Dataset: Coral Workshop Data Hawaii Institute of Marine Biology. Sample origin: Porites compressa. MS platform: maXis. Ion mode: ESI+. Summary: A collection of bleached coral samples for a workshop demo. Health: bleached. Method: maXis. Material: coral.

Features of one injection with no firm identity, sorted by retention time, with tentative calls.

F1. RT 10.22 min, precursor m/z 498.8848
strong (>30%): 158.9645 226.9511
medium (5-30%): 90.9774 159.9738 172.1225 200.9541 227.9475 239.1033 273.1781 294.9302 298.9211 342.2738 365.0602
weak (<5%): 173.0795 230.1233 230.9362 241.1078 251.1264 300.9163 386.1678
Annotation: Likely inorganic or metal-containing ion.

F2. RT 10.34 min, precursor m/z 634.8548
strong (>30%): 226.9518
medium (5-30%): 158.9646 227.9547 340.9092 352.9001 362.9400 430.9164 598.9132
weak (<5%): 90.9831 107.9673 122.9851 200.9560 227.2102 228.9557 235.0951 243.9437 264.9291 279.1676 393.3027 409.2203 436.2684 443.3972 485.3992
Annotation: Likely inorganic or metal-containing ion.

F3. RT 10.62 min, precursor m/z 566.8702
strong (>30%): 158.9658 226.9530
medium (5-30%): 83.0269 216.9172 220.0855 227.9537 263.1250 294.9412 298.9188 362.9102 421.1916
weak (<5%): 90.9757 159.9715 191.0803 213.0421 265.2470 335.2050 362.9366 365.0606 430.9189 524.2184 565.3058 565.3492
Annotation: Likely inorganic or metal-containing ion.

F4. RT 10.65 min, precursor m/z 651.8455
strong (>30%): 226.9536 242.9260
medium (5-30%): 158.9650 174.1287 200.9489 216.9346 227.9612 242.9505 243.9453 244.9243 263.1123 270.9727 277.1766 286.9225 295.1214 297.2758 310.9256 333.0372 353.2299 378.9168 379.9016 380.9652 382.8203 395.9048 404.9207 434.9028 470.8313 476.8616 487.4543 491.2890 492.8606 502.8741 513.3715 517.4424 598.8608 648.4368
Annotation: Likely inorganic or metal-containing ion.

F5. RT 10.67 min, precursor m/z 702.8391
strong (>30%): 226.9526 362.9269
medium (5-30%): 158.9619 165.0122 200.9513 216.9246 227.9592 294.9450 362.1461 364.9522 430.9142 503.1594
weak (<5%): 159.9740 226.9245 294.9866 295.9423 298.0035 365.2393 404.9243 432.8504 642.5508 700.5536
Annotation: Likely salt cluster ion: C7H9N2O21Na9K+.

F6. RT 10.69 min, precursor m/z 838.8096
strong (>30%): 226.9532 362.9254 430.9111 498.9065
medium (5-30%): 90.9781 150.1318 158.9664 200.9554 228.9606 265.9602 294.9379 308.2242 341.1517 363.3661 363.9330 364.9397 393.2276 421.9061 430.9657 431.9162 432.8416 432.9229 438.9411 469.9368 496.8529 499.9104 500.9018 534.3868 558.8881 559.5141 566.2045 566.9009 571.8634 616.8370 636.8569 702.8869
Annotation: Likely salt cluster ion: C9H11N2O25Na11K+.

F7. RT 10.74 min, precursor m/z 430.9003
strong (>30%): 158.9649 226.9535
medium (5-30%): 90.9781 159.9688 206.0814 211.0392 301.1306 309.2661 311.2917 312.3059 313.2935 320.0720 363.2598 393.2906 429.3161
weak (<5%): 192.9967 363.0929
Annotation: Likely inorganic or metal-containing ion.

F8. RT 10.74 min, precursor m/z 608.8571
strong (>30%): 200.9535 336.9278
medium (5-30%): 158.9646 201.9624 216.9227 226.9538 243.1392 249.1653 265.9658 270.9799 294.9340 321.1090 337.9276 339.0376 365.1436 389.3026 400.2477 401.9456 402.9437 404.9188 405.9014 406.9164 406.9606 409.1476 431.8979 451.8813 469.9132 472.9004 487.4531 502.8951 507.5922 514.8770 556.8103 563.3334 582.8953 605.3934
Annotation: Likely inorganic or metal-containing ion.

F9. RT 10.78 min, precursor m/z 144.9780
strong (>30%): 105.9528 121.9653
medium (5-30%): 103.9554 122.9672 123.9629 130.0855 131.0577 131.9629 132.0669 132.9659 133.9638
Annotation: Likely inorganic or metal-containing ion.

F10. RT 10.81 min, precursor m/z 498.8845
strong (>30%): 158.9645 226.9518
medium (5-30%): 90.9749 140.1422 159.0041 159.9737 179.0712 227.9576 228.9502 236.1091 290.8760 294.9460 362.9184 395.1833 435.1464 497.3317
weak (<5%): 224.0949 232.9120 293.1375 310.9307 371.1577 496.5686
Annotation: Likely inorganic or metal-containing ion.

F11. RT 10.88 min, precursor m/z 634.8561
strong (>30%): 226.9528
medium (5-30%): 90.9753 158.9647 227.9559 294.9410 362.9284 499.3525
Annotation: Likely inorganic or metal-containing ion.

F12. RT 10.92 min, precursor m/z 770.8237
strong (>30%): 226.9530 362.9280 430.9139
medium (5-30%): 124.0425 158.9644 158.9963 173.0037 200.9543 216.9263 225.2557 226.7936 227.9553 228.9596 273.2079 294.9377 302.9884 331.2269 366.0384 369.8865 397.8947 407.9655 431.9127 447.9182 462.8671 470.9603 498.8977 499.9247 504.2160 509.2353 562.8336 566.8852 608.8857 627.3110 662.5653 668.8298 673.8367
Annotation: Likely salt cluster ion: C8H13O23S2Na10+.

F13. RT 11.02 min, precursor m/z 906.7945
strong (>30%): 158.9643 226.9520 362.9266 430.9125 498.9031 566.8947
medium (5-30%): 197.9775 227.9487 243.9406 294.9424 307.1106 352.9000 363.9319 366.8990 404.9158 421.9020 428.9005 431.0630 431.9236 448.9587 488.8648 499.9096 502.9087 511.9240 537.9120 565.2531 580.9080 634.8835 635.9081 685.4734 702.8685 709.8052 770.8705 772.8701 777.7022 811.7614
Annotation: Likely salt cluster ion: C10H15O27S2Na12+.

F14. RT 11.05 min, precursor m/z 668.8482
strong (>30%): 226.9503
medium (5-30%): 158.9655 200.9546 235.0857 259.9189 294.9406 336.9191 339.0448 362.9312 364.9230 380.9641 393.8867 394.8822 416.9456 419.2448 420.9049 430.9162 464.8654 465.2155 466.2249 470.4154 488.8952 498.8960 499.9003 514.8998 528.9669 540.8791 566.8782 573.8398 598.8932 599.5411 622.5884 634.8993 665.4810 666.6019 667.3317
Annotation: Likely inorganic or metal-containing ion.

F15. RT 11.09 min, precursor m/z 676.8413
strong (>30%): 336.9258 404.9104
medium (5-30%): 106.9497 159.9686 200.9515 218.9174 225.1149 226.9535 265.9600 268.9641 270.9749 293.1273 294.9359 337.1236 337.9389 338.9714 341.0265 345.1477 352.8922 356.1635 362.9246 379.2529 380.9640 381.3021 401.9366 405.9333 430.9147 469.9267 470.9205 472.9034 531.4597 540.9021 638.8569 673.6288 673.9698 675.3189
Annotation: Likely inorganic or metal-containing ion.

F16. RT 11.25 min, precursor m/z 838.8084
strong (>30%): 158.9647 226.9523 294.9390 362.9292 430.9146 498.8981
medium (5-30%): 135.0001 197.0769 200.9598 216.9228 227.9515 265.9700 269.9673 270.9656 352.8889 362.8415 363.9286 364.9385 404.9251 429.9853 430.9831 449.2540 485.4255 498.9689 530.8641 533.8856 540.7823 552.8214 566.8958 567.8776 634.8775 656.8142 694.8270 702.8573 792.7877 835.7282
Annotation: Likely salt cluster ion: C9H11N2O25Na11K+.
